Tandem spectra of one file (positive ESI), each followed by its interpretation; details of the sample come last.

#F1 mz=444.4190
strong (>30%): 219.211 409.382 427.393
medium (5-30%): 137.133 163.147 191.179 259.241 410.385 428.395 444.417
Ion formula C30H54NO+; adduct and structure open. A better scan would help confirm this. (p = 0.97). Eluted at 18.2 min.
Peak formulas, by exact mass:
  444.417 precursor
  427.393 C30H51O+
  409.382 C30H49+
  259.241 C19H31+
  219.211 C16H27+
  191.179 C14H23+
  163.147 C12H19+
  137.133 C10H17+
Possible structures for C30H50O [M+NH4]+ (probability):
  beta-amyrin, CC1(C)CCC2(C)CCC3(C)C(=CCC4C5(C)CCC(O)C(C)(C)C5CCC43C)C2C1 0.20
  CC(C)C1=C2CCC3(C)C(CCC4C5(C)CCC(O)C(C)(C)C5CCC43C)C2(C)CC1 0.04
  not listed 0.76

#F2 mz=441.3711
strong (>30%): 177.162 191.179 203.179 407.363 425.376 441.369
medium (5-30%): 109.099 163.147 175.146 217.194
Ion formula C30H49O2+; adduct and structure open. (p = 1.00). Eluted at 18.2 min.
Peak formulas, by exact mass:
  441.369 precursor
  217.194 C16H25+
  203.179 C15H23+
  191.179 C14H23+
  177.162 C13H21+
  175.146 C13H19+
  163.147 C12H19+
  109.099 C8H13+

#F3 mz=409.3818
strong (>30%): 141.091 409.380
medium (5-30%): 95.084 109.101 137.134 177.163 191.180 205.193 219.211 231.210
Ion formula C30H49+; adduct and structure open. (p = 0.98). Eluted at 18.2 min.
Peak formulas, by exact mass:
  409.380 precursor
  231.210 C17H27+
  219.211 C16H27+
  205.193 C15H25+
  191.180 C14H23+
  177.163 C13H21+
  137.134 C10H17+
  109.101 C8H13+
  95.084 C7H11+

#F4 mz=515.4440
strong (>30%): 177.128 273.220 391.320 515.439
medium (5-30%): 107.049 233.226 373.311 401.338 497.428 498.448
Ion formula probably C34H59O3+. (p = 0.57). Eluted at 18.2 min.
Peak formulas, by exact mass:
  515.439 precursor
  401.338 C27H45O2+
  391.320 C25H43O3+
  373.311 C25H41O2+
  273.220 C19H29O+
  233.226 C17H29+
  177.128 C12H17O+
  107.049 C7H7O+

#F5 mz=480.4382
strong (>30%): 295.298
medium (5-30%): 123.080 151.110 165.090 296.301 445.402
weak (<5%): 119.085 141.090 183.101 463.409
Formula candidates: C30H58NO3+ (score 0.86, explains 75%). If C30H58NO3+: peaks explained: 445.402 C30H53O2+, 295.298 C20H39O+, 165.090 C10H13O2+, 151.110 C10H15O+, 123.080 C8H11O+. Eluted at 18.3 min.

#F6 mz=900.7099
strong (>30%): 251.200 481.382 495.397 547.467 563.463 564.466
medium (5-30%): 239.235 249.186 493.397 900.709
No confident match or formula. Eluted at 18.3 min.

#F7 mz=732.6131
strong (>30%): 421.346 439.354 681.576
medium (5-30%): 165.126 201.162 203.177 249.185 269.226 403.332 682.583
Ion formula probably C45H82NO6+. Eluted at 18.3 min.

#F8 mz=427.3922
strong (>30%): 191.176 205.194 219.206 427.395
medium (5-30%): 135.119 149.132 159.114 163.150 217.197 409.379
Likely formula C30H50O ([M+H]+, ion C30H51O+). Class: Prenol lipids. (p = 0.83). Eluted at 18.4 min.
Peak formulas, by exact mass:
  427.395 precursor
  409.379 C30H49+
  217.197 C16H25+
  205.194 C15H25+
  163.150 C12H19+

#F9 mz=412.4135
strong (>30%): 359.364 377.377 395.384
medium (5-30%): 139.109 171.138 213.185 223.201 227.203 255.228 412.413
Likely formula C26H50O2 ([M+NH4]+, ion C26H54NO2+). Class: Fatty Acyls. (p = 0.77). Eluted at 18.4 min.
Peak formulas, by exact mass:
  412.413 precursor
  395.384 C26H51O2+
  377.377 C26H49O+
  359.364 C26H47+
  213.185 C13H25O2+
  171.138 C10H19O2+

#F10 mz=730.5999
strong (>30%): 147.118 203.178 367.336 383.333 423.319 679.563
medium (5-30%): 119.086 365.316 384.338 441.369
Ion formula probably C45H80NO6+. (p = 0.57). Eluted at 18.4 min.
Peak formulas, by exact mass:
  441.369 C30H49O2+
  383.333 C27H43O+
  367.336 C27H43+
  365.316 C27H41+
  203.178 C15H23+
  147.118 C11H15+
  119.086 C9H11+

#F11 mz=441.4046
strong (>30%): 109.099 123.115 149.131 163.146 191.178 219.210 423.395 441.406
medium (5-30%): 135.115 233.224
Likely formula C31H52O ([M+H]+, ion C31H53O+). A better scan would help confirm this. (p = 0.82). Eluted at 18.4 min.
Peak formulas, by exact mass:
  441.406 precursor
  423.395 C31H51+
  233.224 C17H29+
  219.210 C16H27+
  191.178 C14H23+
  163.146 C12H19+
  135.115 C10H15+
  123.115 C9H15+
  109.099 C8H13+

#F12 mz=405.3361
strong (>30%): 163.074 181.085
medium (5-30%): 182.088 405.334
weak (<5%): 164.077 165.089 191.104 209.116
Formula candidates: C26H45O3+ (score 0.84, explains 83%). If C26H45O3+: assigned ions: 209.116 C12H17O3+, 181.085 C10H13O3+, 163.074 C10H11O2+. Eluted at 18.5 min.

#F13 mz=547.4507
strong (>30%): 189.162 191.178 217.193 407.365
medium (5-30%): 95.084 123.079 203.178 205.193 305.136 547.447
Formula candidates: C38H59O2+ (score 0.62, explains 84%). If C38H59O2+: fragment formulas: 407.365 C30H47+, 217.193 C16H25+, 205.193 C15H25+, 203.178 C15H23+, 191.178 C14H23+, 189.162 C14H21+, 123.079 C8H11O+, 95.084 C7H11+. Eluted at 18.5 min.

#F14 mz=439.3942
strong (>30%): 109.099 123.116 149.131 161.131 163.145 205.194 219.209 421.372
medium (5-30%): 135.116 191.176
Formula candidates: C26H51N2O3+ (score 0.11, explains 87%). Eluted at 18.5 min.

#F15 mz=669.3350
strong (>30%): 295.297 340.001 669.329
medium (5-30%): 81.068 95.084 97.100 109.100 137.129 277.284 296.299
Fragments with one fitting formula: 97.100 C7H13+. Eluted at 18.5 min.

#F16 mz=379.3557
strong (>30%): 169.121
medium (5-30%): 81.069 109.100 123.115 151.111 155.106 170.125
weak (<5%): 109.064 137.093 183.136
Formula candidates: C25H47O2+ (score 0.69, explains 81%). If C25H47O2+: fragment formulas: 169.121 C10H17O2+, 155.106 C9H15O2+, 151.111 C10H15O+, 123.115 C9H15+, 109.100 C8H13+, 81.069 C6H9+. Eluted at 18.5 min.

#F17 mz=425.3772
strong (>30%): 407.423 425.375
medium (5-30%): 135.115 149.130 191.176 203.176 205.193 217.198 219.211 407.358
Ion formula C30H49O+; adduct and structure open. Eluted at 18.5 min.

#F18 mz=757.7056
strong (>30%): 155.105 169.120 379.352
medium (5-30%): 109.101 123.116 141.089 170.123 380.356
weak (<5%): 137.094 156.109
Formula candidates: C50H93O4+ (score 0.65, explains 84%). Top candidate: [M+H]+ of C50H92O4. If C50H93O4+: fragment formulas: 379.352 C25H47O2+, 169.120 C10H17O2+, 155.105 C9H15O2+, 141.089 C8H13O2+, 123.116 C9H15+, 109.101 C8H13+. Eluted at 18.6 min.

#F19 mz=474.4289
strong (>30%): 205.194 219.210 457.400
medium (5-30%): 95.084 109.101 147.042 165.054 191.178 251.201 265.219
Likely formula C31H52O2 ([M+NH4]+, ion C31H56NO2+). (p = 0.84). Eluted at 18.6 min.
Peak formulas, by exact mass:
  457.400 C31H53O2+
  265.219 C17H29O2+
  251.201 C16H27O2+
  219.210 C16H27+
  205.194 C15H25+
  191.178 C14H23+
  109.101 C8H13+
  95.084 C7H11+

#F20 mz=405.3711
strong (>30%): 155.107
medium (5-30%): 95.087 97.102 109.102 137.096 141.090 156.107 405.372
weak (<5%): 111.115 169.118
Formula candidates: C27H49O2+ (score 0.76, explains 74%). If C27H49O2+: fragments: 155.107 C9H15O2+, 141.090 C8H13O2+, 137.096 C9H13O+, 111.115 C8H15+, 109.102 C8H13+, 97.102 C7H13+, 95.087 C7H11+. Eluted at 18.8 min.

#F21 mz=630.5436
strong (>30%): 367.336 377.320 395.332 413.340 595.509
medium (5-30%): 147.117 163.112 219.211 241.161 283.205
Ion formula probably C40H72NO4+. (p = 0.57). Eluted at 18.8 min.
Peak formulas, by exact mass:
  595.509 C40H67O3+
  413.340 C28H45O2+
  367.336 C27H43+
  283.205 C20H27O+
  241.161 C17H21O+
  219.211 C16H27+
  163.112 C11H15O+
  147.117 C11H15+

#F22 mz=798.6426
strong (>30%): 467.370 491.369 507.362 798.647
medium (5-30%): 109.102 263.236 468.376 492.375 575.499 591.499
Ion formula probably C46H88NO9+. (p = 0.59). Eluted at 18.9 min.
Peak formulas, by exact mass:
  798.647 precursor
  591.499 C37H67O5+
  575.499 C37H67O4+
  467.370 C28H51O5+
  263.236 C18H31O+
  109.102 C8H13+

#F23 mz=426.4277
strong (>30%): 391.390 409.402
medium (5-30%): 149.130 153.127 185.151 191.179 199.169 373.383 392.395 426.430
Likely formula C27H52O2 ([M+NH4]+, ion C27H56NO2+). (p = 0.81). Eluted at 18.9 min.
Peak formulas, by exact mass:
  426.430 precursor
  409.402 C27H53O2+
  391.390 C27H51O+
  373.383 C27H49+
  199.169 C12H23O2+
  191.179 C14H23+
  185.151 C11H21O2+
  153.127 C10H17O+

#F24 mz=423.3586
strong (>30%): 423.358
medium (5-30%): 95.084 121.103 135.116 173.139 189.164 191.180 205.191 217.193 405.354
Ion formula probably C30H47O+. Eluted at 18.9 min.

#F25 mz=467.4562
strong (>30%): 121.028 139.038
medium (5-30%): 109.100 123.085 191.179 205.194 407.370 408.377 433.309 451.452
Ion formula probably C29H59N2O2+. This ion alone may not settle the call. Eluted at 19.0 min.

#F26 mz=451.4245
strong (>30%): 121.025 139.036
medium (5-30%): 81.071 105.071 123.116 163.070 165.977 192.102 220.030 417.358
Fragments with one fitting formula: 81.071 C6H9+. Eluted at 19.0 min.

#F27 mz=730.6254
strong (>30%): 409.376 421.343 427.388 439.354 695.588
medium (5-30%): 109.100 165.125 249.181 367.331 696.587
Losses from the precursor: H2O + NH3 to 695.588. Eluted at 19.0 min.

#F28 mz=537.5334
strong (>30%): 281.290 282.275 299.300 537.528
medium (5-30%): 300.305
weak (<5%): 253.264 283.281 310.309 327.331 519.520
Ion formula C34H69N2O2+; adduct and structure open. A better scan would help confirm this. Eluted at 19.0 min.

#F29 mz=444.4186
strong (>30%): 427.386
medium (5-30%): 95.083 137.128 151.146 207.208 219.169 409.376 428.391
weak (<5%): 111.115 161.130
Ion formula C30H54NO+; adduct and structure open. This ion alone may not settle the call. Eluted at 19.0 min.

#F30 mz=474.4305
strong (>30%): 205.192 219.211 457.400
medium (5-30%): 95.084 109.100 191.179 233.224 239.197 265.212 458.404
Likely formula C31H52O2 ([M+NH4]+, ion C31H56NO2+). (p = 0.87). Eluted at 19.1 min.
Peak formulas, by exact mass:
  457.400 C31H53O2+
  233.224 C17H29+
  219.211 C16H27+
  191.179 C14H23+
  109.100 C8H13+
  95.084 C7H11+

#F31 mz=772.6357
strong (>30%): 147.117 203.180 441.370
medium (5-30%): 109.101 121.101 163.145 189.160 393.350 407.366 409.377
Unassigned. Eluted at 19.2 min.

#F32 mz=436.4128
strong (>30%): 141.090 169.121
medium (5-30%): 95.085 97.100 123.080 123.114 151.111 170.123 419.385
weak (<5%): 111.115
Ion formula probably C28H54NO2+. A better scan would help confirm this. (p = 0.62). Eluted at 19.2 min.
Peak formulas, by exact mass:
  419.385 C28H51O2+
  169.121 C10H17O2+
  151.111 C10H15O+
  141.090 C8H13O2+
  123.080 C8H11O+
  97.100 C7H13+
  95.085 C7H11+

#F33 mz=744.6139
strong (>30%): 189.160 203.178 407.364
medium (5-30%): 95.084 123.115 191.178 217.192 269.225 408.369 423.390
Ion formula probably C46H82NO6+. A better scan would help confirm this. (p = 0.78). Eluted at 19.2 min.
Peak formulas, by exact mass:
  407.364 C30H47+
  269.225 C20H29+
  203.178 C15H23+
  191.178 C14H23+
  123.115 C9H15+
  95.084 C7H11+

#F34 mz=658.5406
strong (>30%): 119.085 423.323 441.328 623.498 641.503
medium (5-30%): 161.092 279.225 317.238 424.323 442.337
Losses from the precursor: H2O + NH3 to 623.498. Eluted at 19.2 min.

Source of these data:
Organism: Euphorbia milii
Mass spectrometer: Maxis II q-TOF
Preparation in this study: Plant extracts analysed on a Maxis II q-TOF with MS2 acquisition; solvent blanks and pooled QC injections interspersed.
Study: Various plant parts
